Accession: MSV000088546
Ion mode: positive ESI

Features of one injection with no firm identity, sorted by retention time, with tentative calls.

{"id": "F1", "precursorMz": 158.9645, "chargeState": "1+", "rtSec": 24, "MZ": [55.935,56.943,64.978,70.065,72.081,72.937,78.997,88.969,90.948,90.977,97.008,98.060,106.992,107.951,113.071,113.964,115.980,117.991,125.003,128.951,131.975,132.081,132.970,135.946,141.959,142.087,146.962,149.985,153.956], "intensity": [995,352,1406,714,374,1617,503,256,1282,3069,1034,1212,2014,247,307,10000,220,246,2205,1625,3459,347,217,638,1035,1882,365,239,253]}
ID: Likely inorganic or metal-containing ion. Estimated probability 0.80.

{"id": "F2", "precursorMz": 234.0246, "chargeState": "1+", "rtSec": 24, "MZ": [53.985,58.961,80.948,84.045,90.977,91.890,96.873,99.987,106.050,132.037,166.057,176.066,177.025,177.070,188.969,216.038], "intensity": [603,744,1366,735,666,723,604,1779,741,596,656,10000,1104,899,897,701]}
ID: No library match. No formula scored well.

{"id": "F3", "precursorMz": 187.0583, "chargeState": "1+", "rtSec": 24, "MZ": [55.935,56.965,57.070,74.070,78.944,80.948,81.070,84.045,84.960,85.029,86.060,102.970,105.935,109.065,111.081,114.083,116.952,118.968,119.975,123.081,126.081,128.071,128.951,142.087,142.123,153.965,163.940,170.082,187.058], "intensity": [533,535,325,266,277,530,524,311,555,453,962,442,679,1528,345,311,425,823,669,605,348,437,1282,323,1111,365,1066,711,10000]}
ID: Tentative composition C6H12NaO5+. The call may need more than this one scan.
